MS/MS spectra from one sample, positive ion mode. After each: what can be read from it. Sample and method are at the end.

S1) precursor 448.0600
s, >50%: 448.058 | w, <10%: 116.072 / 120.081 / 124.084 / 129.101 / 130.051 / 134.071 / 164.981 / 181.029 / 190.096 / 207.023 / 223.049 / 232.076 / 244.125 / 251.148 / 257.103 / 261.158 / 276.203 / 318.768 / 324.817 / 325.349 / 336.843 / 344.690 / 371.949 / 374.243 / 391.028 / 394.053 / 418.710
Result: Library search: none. Formula: undetermined. By mass alone: 134.071 C7H8N3+, 130.051 C5H8NO3+, 120.081 C8H10N+. RT = 530 s Energy setting: 15.

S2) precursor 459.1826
s, >50%: 127.033 [C5H7N2S+] / 186.106 [C8H16N3S+] / 230.096 | m, 10-50%: 184.091 [C8H14N3S+] | w, <10%: 185.094 / 187.109 / 231.098
Result: Tentative composition C18H31N6O4S2+. RT = 537 s Energy setting: 15.

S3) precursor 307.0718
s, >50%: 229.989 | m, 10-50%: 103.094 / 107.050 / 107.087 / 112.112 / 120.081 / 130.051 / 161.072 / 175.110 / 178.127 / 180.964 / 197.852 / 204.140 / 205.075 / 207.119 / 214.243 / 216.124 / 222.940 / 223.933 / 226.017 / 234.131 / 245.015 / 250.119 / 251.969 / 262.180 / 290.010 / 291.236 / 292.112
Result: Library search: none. Formula: undetermined. By mass alone: 107.050 C7H7O+. RT = 556 s Energy setting: 15.

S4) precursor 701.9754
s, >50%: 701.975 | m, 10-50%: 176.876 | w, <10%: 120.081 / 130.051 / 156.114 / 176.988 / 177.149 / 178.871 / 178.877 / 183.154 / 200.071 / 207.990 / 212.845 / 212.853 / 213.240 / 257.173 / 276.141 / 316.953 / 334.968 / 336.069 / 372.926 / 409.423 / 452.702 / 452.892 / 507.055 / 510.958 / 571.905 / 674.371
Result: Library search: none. Formula: undetermined. By mass alone: 130.051 C5H8NO3+, 120.081 C8H10N+. RT = 591 s Energy setting: 15.

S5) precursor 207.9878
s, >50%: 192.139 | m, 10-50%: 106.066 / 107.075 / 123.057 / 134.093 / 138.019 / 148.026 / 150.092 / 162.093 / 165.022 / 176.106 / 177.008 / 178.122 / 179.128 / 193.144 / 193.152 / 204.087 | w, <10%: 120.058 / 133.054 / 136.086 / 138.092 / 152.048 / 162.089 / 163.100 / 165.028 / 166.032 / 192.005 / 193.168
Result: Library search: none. Formula: undetermined. RT = 595 s Energy setting: 15.

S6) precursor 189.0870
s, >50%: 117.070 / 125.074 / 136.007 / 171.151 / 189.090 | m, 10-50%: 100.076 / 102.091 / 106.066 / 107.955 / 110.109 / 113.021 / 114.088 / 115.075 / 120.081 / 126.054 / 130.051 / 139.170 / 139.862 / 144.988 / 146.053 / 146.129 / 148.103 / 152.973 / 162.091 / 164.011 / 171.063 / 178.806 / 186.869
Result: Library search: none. Formula: undetermined. By mass alone: 130.051 C5H8NO3+, 120.081 C8H10N+. RT = 622 s Energy setting: 15.

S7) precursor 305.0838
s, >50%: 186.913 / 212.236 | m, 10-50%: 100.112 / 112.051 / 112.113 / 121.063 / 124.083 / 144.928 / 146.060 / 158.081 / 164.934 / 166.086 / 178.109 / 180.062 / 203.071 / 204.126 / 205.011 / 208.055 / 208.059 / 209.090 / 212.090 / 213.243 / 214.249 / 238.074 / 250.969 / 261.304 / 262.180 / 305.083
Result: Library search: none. Formula: undetermined. By mass alone: 100.112 C6H14N+. RT = 689 s Energy setting: 15.

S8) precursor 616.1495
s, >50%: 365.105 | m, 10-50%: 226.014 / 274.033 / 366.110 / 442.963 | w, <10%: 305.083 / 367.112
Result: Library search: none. Formula: undetermined. RT = 701 s Energy setting: 15.

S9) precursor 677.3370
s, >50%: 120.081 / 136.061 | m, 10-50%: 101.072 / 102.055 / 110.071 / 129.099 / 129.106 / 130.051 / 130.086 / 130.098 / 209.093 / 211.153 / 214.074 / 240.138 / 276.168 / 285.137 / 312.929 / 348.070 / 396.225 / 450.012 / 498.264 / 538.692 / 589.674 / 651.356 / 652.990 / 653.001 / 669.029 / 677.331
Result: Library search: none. Formula: undetermined. By mass alone: 130.051 C5H8NO3+, 120.081 C8H10N+, 102.055 C4H8NO2+, 101.072 C4H9N2O+. The spectrum may be mixed. RT = 735 s Energy setting: 15.

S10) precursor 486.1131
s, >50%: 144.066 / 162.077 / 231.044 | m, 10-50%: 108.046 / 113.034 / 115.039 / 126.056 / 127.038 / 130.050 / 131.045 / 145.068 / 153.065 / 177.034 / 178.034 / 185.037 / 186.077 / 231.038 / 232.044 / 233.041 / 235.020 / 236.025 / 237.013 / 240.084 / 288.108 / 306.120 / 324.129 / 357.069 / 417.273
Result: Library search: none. Formula: undetermined. By mass alone: 144.066 C6H10NO3+, 130.050 C5H8NO3+, 126.056 C6H8NO2+, 115.039 C5H7O3+, 113.034 C4H5N2O2+, 108.046 C6H6NO+. The spectrum may be mixed. RT = 755 s Energy setting: 15.

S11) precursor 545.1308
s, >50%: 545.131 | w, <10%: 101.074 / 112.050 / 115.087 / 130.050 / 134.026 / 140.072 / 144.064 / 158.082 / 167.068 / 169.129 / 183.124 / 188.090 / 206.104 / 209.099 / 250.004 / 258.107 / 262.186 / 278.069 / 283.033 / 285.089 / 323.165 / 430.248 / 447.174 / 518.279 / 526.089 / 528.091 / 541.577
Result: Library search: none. Formula: undetermined. By mass alone: 158.082 C7H12NO3+, 140.072 C7H10NO2+, 130.050 C5H8NO3+, 115.087 C5H11N2O+, 112.050 C4H6N3O+. RT = 760 s Energy setting: 15.

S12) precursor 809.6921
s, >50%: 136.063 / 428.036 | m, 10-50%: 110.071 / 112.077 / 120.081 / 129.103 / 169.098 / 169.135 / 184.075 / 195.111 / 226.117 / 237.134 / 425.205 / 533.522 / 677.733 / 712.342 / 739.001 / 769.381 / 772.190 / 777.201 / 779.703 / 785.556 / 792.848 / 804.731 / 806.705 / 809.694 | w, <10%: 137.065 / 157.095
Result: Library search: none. Formula: undetermined. By mass alone: 129.103 C6H13N2O+, 120.081 C8H10N+, 112.077 C6H10NO+. The spectrum may be mixed. RT = 787 s Energy setting: 15.

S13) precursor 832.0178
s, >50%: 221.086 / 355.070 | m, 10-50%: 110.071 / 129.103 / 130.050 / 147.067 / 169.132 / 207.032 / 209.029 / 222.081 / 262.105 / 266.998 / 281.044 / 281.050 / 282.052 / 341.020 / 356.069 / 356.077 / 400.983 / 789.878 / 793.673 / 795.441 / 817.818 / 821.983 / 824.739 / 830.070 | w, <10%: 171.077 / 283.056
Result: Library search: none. Formula: undetermined. By mass alone: 130.050 C5H8NO3+. The spectrum may be mixed. RT = 795 s Energy setting: 15.

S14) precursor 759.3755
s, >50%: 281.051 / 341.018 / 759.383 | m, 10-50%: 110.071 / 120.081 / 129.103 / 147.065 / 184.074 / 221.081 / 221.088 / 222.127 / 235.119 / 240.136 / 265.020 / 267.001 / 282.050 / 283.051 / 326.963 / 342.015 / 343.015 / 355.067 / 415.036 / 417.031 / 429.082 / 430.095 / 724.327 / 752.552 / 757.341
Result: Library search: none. Formula: undetermined. By mass alone: 129.103 C6H13N2O+, 120.081 C8H10N+. The spectrum may be mixed. RT = 812 s Energy setting: 15.

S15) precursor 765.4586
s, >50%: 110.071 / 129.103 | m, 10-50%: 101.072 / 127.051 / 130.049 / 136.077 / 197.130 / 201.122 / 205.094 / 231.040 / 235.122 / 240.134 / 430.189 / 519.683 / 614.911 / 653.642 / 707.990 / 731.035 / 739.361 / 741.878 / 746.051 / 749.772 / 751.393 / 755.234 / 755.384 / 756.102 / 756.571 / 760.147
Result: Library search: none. Formula: undetermined. By mass alone: 136.077 C8H10NO+, 129.103 C6H13N2O+, 101.072 C4H9N2O+. The spectrum may be mixed. RT = 829 s Energy setting: 15.

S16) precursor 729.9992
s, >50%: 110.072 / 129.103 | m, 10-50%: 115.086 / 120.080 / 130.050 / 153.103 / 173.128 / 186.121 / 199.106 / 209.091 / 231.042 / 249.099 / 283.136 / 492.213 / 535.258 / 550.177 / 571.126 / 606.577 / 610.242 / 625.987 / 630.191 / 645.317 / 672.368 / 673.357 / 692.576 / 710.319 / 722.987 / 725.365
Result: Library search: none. Formula: undetermined. By mass alone: 153.103 C8H13N2O+, 130.050 C5H8NO3+, 115.086 C5H11N2O+. The spectrum may be mixed. RT = 838 s Energy setting: 15.

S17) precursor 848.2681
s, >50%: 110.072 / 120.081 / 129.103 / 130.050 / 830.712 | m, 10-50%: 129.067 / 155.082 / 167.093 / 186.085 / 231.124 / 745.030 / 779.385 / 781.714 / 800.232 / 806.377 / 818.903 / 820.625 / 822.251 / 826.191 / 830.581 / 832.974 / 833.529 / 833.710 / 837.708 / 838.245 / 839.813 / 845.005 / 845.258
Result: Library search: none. Formula: undetermined. By mass alone: 130.050 C5H8NO3+, 120.081 C8H10N+. The spectrum may be mixed. RT = 841 s Energy setting: 15.

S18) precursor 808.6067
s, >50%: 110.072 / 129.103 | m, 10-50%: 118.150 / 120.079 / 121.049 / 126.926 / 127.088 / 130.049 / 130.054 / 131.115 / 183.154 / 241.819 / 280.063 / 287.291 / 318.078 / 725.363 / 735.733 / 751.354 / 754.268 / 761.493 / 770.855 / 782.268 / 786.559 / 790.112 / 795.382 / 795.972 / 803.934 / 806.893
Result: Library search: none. Formula: undetermined. By mass alone: 127.088 C6H11N2O+. The spectrum may be mixed. RT = 844 s Energy setting: 15.

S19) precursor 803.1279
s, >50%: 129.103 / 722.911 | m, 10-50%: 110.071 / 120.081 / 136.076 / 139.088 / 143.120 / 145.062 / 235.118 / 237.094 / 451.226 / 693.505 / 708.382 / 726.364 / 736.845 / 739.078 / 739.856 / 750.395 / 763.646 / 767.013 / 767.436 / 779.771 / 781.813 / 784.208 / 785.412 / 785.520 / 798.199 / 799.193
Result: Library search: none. Formula: undetermined. By mass alone: 129.103 C6H13N2O+, 120.081 C8H10N+. The spectrum may be mixed. RT = 847 s Energy setting: 15.

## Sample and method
Acquired on: Waters SYNAPT G2-S
